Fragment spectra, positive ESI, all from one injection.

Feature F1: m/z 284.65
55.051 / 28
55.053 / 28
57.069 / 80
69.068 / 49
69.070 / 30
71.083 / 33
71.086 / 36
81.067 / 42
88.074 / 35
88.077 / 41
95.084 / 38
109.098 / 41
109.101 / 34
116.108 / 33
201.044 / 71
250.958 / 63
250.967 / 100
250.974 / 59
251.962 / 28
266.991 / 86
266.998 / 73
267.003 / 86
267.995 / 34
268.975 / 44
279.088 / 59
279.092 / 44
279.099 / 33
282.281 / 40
Low-mass fragments fit 71.086 C5H11+. Retention time: 1711 s.

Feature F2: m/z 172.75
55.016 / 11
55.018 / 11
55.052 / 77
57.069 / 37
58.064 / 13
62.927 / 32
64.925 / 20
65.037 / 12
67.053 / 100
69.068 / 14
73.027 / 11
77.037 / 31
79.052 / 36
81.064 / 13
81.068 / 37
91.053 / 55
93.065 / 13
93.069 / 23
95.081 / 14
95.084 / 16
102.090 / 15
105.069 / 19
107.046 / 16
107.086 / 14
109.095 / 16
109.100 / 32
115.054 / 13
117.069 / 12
Unassigned. Retention time: 1713 s.

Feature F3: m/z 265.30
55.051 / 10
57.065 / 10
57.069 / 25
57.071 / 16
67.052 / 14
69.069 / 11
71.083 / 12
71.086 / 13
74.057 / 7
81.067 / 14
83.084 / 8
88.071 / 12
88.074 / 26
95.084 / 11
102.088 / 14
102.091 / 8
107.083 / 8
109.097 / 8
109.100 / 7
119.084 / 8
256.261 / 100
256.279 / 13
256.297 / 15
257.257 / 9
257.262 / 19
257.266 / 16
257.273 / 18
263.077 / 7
Unknown. Retention time: 1712 s.

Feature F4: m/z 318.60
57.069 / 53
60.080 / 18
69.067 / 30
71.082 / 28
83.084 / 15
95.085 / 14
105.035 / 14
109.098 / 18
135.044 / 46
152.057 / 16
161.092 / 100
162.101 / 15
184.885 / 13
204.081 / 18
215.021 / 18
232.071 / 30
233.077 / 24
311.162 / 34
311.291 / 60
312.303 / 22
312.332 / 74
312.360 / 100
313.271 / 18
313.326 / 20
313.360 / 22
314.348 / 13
Low-mass fragments fit 95.085 C7H11+. Retention time: 1712 s.

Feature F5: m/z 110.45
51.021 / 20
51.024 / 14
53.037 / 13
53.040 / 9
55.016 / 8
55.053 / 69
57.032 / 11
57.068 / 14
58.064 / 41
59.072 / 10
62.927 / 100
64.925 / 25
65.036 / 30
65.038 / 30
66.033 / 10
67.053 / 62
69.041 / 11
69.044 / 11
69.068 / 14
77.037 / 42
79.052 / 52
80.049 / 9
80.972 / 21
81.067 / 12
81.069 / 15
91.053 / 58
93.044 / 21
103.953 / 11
Unassigned. Retention time: 1711 s.

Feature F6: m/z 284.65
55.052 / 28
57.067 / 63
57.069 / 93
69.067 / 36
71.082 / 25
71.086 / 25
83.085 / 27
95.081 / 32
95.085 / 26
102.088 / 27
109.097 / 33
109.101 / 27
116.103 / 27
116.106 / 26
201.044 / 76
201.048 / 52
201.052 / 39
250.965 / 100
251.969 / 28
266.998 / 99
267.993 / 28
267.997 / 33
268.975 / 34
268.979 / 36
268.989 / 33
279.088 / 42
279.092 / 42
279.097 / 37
Low-mass fragments fit 83.085 C6H11+, 71.086 C5H11+. Retention time: 1713 s.

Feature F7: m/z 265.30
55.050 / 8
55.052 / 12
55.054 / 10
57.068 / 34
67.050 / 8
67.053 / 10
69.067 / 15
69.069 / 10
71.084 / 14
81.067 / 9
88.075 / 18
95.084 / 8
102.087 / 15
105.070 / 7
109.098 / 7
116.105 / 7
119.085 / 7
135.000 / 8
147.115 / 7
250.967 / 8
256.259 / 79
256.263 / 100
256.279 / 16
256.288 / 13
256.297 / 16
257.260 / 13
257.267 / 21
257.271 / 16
Low-mass fragments fit 55.054 C4H7+. Retention time: 1713 s.

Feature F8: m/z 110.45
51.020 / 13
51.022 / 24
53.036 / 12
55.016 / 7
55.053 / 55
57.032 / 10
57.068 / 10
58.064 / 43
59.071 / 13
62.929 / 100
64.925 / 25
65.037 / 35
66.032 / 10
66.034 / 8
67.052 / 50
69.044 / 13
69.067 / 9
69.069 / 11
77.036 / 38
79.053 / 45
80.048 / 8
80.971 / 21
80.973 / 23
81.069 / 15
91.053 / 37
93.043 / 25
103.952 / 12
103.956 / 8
No confident match or formula. Retention time: 1713 s.

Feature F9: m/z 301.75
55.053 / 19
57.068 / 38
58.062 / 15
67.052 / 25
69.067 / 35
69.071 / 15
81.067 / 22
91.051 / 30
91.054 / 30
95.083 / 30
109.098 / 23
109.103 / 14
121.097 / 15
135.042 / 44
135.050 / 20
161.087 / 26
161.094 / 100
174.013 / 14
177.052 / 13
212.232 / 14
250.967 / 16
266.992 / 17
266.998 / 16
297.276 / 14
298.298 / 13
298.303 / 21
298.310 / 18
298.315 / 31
Low-mass fragments fit 91.054 C7H7+. Commonly read as 91.054 (benzyl or tropylium), though other structures fit. Retention time: 1713 s.

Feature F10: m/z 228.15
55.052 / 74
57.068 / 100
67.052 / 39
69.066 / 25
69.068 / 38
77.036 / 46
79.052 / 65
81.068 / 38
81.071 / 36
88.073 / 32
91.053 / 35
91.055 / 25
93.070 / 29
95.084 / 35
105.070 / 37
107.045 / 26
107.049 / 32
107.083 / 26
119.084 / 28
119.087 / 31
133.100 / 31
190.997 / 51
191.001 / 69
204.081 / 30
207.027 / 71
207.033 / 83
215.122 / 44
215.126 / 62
Low-mass fragments fit 105.070 C8H9+, 93.070 C7H9+. Retention time: 1712 s.

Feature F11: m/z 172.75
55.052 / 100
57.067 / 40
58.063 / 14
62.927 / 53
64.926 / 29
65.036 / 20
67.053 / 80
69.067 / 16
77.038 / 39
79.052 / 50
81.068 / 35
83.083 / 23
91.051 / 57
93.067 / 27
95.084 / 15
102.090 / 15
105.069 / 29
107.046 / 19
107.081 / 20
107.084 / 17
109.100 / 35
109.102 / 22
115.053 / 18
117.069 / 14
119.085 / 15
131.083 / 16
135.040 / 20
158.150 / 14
No annotation. Retention time: 1712 s.

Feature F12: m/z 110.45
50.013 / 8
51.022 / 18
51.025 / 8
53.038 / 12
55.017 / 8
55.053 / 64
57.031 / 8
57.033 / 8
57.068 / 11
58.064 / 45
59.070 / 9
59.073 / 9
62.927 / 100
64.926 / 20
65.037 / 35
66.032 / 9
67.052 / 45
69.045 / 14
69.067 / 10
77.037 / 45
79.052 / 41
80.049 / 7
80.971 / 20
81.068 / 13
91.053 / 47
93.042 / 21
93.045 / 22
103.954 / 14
Unassigned. Retention time: 1713 s.

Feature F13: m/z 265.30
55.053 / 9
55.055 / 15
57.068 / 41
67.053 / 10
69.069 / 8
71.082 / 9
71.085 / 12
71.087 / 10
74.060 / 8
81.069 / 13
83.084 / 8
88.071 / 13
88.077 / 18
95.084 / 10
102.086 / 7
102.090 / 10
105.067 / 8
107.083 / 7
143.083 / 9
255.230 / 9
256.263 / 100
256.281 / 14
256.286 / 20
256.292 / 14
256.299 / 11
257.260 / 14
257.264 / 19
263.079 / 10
No annotation. Retention time: 1711 s.

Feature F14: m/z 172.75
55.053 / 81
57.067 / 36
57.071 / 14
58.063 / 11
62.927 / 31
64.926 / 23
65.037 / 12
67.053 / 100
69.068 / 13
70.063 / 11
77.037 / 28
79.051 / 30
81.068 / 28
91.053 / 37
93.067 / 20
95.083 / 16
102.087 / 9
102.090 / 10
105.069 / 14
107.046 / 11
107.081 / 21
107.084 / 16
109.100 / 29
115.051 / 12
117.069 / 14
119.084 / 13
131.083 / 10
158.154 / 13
Unassigned. Retention time: 1711 s.

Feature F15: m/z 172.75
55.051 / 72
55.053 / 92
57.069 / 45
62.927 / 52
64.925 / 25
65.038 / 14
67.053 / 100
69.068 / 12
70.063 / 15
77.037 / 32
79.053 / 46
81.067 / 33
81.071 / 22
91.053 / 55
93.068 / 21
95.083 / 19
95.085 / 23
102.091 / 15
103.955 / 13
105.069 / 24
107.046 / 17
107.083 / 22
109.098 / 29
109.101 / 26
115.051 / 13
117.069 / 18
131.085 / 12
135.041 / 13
No annotation. Retention time: 1713 s.

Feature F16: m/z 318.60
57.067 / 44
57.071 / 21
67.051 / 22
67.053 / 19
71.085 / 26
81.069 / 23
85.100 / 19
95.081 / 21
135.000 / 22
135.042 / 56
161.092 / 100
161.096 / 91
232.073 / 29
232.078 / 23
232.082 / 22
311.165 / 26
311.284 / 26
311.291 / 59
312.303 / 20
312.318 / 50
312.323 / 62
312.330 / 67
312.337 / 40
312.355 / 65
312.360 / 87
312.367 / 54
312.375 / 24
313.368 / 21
Unknown. Retention time: 1713 s.

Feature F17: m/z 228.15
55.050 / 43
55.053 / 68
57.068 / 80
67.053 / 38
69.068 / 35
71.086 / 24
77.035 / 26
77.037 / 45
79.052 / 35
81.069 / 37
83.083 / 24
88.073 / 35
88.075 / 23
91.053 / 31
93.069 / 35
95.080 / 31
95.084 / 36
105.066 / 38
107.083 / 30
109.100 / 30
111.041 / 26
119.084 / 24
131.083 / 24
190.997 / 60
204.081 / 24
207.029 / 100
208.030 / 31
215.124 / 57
Low-mass fragments fit 71.086 C5H11+. Retention time: 1713 s.

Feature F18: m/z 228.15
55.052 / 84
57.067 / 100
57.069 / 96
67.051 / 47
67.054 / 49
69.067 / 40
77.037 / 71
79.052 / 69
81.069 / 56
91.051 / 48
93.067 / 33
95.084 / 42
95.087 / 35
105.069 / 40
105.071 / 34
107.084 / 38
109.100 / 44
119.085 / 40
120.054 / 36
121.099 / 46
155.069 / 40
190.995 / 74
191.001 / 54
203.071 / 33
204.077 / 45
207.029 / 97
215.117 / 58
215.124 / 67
Low-mass fragments fit 67.054 C5H7+. Retention time: 1711 s.

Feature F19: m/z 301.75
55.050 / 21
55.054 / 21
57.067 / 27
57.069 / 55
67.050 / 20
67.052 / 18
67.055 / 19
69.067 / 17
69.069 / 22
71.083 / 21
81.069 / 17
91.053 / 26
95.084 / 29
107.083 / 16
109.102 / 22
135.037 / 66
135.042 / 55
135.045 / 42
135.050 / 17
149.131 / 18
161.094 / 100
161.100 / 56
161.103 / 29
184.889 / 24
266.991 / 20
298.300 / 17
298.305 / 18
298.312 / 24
Low-mass fragments fit 55.054 C4H7+. Retention time: 1712 s.

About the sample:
Species named by the depositors: Water
Preparation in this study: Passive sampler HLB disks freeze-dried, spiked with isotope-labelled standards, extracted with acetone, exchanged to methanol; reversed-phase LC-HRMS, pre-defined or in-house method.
Material: river water passive sampler extract
Method: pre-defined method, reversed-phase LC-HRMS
